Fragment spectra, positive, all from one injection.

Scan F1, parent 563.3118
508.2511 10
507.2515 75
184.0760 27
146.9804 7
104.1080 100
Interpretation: Mass differences fit C4H8 to 507.2515. Fragments with one fitting formula: 104.1080 C5H14NO+. RT 6.3 min.

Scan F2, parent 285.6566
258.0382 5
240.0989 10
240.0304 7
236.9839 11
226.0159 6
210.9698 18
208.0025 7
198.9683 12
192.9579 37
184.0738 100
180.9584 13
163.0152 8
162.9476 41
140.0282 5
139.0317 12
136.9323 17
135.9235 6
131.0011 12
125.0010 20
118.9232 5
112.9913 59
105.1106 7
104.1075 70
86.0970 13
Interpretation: No confident match or formula. RT 6.5 min.

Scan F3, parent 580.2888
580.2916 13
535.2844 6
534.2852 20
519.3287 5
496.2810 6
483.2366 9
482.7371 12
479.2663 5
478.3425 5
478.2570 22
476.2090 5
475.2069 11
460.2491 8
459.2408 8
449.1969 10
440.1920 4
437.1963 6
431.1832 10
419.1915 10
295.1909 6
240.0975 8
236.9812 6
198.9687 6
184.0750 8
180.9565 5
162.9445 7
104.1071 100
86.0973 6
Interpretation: Fragments with one fitting formula: 104.1071 C5H14NO+, 86.0973 C5H12N+. RT 6.5 min.

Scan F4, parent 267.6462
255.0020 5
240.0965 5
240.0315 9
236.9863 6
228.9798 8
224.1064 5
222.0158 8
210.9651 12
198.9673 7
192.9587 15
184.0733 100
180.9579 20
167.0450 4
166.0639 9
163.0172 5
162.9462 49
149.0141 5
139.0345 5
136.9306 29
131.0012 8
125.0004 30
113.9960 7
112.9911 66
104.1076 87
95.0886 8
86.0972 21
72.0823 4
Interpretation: Not annotated. RT 6.5 min.

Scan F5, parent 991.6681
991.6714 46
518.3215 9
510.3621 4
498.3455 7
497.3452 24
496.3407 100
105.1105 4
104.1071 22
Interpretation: Best ion formula, uncertain: C48H101N2O14P2+. RT 6.5 min.
Assigned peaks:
- 104.1071 C5H14NO+
- 991.6714 precursor

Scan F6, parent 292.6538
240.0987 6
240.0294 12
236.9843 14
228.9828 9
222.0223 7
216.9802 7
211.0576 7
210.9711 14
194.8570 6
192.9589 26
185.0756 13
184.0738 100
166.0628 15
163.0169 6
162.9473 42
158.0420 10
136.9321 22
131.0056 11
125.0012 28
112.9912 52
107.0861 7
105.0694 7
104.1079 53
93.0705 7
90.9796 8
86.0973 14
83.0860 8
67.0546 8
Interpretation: Fragments with one fitting formula: 86.0973 C5H12N+, 83.0860 C6H11+, 67.0546 C5H7+. RT 6.5 min.

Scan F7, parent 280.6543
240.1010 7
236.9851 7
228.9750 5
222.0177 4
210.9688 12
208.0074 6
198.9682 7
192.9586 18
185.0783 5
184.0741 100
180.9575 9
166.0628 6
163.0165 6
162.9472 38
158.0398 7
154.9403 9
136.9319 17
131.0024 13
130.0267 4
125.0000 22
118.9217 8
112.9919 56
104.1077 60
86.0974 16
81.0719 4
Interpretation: Reads as inorganic or metal-containing ion. RT 6.6 min.

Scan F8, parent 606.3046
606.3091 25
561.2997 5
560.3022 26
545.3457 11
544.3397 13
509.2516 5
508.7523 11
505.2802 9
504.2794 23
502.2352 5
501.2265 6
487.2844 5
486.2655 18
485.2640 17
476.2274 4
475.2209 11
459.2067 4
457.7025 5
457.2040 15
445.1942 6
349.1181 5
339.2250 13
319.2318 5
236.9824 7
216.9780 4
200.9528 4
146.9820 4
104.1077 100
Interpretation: Mass differences fit CH2O2 to 560.3022. Fragments with one fitting formula: 104.1077 C5H14NO+. RT 6.6 min.

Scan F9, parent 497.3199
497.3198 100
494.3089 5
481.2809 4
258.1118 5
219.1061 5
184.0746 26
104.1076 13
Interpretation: Fragments with one fitting formula: 104.1076 C5H14NO+. Ranked ion formulas (unconfirmed): C26H45N2O7+ (score 0.10, explains 75%). RT 6.7 min.

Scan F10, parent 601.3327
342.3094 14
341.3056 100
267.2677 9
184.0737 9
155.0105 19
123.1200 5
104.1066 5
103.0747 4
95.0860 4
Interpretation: Likely the lipid LPI 18:0 (C27H53O12P, [M+H]+). RT 6.9 min.
Assigned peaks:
- 95.0860 C7H11+
- 155.0105 C3H8O5P+
- 341.3056 C21H41O3+

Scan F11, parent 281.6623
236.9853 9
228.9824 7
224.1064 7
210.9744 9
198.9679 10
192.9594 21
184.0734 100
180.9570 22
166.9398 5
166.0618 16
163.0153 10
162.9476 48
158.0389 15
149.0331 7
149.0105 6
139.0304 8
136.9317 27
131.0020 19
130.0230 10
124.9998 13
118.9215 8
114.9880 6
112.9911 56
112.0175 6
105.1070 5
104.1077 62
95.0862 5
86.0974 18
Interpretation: No annotation. RT 7.1 min.

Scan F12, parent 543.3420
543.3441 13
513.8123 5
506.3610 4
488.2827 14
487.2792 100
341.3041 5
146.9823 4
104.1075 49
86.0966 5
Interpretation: Fragments with one fitting formula: 104.1075 C5H14NO+, 86.0966 C5H12N+. RT 7.1 min.

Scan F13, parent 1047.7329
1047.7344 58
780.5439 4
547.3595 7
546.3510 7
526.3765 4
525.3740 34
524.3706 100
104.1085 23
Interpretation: Composition C52H109N2O14P2+; not identified further. Some main peaks are unassigned, so the spectrum may be mixed. RT 7.1 min.

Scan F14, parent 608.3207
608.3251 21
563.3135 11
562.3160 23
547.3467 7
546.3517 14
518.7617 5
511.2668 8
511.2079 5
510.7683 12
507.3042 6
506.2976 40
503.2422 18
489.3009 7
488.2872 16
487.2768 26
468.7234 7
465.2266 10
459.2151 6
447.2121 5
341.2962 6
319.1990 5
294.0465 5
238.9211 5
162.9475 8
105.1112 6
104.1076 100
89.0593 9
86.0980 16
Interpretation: Fragments with one fitting formula: 104.1076 C5H14NO+, 89.0593 C4H9O2+. RT 7.1 min.

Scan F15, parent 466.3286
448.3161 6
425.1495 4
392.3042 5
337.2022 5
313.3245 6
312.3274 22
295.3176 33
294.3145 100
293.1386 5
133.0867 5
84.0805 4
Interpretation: Best ion formula, uncertain: C23H49NO6P+. This spectrum alone may not be enough to confirm it. RT 7.2 min.

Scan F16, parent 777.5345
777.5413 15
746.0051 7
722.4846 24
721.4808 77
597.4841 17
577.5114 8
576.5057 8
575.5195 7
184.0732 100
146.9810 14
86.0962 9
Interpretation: Mass differences fit C4H8 to 721.4808. Fragments with one fitting formula: 86.0962 C5H12N+. RT 7.2 min.

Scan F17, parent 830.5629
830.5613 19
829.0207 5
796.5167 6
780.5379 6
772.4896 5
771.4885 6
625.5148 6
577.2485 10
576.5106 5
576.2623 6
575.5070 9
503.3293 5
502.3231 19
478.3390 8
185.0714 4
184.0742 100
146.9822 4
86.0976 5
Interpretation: Best ion formula, uncertain: C48H81NO8P+. This scan alone may not settle the call. RT 7.8 min.
Assigned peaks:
- 86.0976 C5H12N+
- 502.3231 C30H47O4P+•
- 575.5070 C37H67O4+
- 780.5379 C47H75NO6P+ (CH6O2 lost)

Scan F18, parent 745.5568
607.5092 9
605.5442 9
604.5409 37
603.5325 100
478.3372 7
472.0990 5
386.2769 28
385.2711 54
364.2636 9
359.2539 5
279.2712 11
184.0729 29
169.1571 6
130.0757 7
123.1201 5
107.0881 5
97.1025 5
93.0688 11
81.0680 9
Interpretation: Mass differences fit C2H8NO4P to 604.5409. Fragments with one fitting formula: 97.1025 C7H13+. RT 7.8 min.

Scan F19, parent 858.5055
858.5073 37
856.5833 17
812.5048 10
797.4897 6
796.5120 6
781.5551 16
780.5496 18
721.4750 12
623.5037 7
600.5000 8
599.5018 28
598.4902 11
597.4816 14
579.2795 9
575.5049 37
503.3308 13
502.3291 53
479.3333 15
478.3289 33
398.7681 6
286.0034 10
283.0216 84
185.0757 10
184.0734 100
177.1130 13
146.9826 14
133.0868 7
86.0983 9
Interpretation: Fragments with one fitting formula: 133.0868 C6H13O3+. RT 8.0 min.

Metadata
Organism or sample type: Homo sapiens
MS platform: maXis
Study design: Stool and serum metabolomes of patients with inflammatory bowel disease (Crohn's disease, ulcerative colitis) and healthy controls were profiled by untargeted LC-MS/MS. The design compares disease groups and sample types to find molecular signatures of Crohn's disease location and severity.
Material: blood serum
Clinical group: inflammatory bowel disease
Data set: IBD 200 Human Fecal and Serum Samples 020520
Tags: human, fecal, IBD
Accession: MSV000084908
